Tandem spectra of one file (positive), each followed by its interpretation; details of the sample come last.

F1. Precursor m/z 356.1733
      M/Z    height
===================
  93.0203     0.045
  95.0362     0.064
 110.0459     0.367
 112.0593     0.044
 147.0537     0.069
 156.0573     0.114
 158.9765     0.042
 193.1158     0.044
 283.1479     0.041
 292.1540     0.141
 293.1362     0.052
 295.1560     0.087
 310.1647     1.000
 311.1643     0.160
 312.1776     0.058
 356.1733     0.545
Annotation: No annotation. Observed at 59 s.

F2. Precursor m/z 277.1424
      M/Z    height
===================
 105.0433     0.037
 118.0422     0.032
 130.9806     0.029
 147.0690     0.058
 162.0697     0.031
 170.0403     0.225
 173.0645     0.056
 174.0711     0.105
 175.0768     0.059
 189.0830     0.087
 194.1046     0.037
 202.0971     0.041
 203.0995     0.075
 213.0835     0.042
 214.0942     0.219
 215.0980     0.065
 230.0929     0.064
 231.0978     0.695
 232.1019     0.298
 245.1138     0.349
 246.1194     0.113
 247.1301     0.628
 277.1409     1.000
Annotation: Best ion formula, uncertain: C14H22NaO4+. Observed at 134 s.

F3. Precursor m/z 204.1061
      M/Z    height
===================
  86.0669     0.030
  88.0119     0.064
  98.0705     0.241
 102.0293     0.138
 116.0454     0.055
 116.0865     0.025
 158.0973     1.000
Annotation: Unknown. Observed at 37 s.

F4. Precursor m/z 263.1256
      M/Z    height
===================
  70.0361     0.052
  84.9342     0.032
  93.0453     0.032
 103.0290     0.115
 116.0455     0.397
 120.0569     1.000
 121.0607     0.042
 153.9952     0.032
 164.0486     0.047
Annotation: Unknown. Observed at 146 s.

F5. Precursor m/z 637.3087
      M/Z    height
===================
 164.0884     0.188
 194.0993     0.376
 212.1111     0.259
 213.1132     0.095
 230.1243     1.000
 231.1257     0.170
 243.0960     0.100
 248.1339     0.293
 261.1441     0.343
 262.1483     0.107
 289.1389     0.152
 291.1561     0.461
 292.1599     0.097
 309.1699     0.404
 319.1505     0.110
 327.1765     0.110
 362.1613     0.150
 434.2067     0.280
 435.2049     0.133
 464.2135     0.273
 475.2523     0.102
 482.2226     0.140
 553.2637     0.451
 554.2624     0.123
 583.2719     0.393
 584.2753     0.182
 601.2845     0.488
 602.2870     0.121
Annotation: Losses from the precursor: 2 H2O to 601.2845, C6H10O5 to 475.2523. Observed at 180 s.

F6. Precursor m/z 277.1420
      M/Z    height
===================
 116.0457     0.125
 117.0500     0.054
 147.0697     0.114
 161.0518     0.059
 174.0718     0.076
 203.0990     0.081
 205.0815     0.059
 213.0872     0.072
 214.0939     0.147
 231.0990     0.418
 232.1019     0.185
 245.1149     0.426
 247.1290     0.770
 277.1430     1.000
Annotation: Losses from the precursor: CH4O to 245.1149, C2H6O to 231.0990. Observed at 131 s.

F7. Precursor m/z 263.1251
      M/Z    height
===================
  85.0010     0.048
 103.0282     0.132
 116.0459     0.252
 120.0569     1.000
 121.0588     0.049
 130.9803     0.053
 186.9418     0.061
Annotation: Not annotated. Observed at 144 s.

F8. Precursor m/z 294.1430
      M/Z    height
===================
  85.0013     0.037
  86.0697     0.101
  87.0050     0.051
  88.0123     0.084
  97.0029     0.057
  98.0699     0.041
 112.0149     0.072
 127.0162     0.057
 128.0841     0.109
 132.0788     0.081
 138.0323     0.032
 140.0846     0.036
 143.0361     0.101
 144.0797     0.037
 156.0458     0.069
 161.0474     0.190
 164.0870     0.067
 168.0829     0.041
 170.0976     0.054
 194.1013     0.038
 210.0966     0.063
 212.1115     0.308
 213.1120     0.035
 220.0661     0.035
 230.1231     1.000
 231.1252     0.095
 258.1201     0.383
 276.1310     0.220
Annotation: Losses from the precursor: H2O to 276.1310, 2 H2O to 258.1201. Observed at 26 s.

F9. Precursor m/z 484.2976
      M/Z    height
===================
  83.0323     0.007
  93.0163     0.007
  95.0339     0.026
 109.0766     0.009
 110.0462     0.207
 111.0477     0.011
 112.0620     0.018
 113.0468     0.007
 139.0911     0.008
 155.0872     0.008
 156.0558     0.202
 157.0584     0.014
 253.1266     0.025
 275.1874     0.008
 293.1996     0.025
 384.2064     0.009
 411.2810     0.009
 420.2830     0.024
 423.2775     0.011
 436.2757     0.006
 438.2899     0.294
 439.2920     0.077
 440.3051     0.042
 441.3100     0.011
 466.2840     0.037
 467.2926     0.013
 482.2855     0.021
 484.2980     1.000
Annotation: Losses from the precursor: CO2 to 440.3051, CH2O2 to 438.2899. Observed at 192 s.

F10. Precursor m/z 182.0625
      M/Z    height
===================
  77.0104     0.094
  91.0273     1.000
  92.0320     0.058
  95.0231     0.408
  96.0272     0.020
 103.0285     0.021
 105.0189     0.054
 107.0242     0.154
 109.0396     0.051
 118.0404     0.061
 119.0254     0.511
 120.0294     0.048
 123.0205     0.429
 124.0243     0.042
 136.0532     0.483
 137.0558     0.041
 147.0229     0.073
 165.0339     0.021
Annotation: No annotation. Observed at 24 s.

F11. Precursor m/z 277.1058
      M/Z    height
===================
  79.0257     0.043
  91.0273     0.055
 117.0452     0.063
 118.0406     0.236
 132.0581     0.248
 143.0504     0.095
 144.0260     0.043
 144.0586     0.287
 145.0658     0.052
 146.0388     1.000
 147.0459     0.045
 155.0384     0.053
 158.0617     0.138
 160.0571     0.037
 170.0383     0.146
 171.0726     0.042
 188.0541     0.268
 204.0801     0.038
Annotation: Likely calcium adduct ion: CaC13H21N2S+. Confidence 0.50. Observed at 107 s.

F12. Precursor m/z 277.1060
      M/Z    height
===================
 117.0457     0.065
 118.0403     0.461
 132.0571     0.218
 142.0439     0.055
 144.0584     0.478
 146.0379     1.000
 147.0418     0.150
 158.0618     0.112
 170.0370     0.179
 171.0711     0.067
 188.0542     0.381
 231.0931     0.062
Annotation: Likely calcium adduct ion: CaC13H21N2S+. Confidence 0.50. Observed at 112 s.

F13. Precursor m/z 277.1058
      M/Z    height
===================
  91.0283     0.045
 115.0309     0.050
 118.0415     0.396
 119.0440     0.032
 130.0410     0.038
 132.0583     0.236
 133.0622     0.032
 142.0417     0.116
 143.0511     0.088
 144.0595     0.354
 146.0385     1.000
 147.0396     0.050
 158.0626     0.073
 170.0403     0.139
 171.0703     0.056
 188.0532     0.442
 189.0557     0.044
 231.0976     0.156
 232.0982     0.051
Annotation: Likely calcium adduct ion: CaC13H21N2S+. Confidence 0.50. Observed at 108 s.

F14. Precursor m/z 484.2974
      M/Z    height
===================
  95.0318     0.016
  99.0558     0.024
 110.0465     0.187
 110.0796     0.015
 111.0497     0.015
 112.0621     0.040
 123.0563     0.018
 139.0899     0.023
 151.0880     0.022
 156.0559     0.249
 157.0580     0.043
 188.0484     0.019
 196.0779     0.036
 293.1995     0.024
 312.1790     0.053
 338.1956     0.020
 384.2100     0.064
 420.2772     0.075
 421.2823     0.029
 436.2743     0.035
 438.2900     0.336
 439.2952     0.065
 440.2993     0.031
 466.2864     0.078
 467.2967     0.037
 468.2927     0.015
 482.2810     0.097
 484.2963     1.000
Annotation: Losses from the precursor: H2O to 466.2864, CH2O2 to 438.2900. By mass alone: 99.0558 C4H7N2O+. Observed at 190 s.

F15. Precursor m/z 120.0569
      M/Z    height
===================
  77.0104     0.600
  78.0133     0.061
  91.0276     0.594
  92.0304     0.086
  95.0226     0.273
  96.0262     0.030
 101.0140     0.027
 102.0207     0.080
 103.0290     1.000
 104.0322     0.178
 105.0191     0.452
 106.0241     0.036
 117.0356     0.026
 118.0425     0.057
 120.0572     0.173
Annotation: Losses from the precursor: NH3 to 103.0290. Observed at 32 s.

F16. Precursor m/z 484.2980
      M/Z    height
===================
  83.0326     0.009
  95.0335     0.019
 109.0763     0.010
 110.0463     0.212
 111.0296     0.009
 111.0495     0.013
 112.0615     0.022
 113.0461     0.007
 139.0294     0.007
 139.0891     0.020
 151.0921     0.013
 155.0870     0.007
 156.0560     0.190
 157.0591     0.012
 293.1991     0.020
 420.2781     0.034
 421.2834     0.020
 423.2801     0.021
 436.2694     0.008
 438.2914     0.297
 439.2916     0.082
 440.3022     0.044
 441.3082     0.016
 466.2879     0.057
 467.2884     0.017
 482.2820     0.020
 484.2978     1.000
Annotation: Losses from the precursor: H2O to 466.2879, CH2O2 to 438.2914. Observed at 193 s.

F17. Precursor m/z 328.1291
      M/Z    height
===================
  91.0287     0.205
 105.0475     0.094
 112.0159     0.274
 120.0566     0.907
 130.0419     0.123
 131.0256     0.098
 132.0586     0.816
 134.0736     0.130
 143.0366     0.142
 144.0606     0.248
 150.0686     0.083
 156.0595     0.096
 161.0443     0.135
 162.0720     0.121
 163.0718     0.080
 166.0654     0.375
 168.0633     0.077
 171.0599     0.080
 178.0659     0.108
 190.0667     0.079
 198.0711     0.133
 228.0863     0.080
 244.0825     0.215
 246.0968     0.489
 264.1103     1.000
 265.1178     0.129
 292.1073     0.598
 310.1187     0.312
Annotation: Losses from the precursor: H2O to 310.1187, 2 H2O to 292.1073. By mass alone: 91.0287 C5H3N2+. Observed at 39 s.

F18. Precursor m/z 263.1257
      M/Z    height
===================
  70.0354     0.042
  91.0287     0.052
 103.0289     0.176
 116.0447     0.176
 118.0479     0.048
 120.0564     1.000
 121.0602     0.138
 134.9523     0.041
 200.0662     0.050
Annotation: Ranked ion formulas (unconfirmed): C11H15N6O2+, score 0.60. Under C11H15N6O2+: main product ions: 120.0564 C6H6N3+, 116.0447 C3H6N3O2+, 91.0287 C5H3N2+. Observed at 143 s.

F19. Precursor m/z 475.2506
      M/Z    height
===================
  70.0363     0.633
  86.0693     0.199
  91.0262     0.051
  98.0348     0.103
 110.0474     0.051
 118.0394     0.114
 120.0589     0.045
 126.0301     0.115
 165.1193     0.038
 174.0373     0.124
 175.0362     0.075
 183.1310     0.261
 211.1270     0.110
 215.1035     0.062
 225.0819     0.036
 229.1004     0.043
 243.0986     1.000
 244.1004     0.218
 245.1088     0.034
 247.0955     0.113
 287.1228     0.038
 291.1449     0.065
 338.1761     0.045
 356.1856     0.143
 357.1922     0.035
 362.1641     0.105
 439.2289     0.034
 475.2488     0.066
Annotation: By mass alone: 118.0394 C6H4N3+, 98.0348 C3H4N3O+. Observed at 185 s.

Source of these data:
Study organism: Several mushrooms species
Acquired on: impact HD
Sample metadata: material: mushroom fruiting body tissue; extract: methanol; setting: wild collected, mushroom festival, rural
Project: Mount Pisgah Mushrooms 2019 Samples
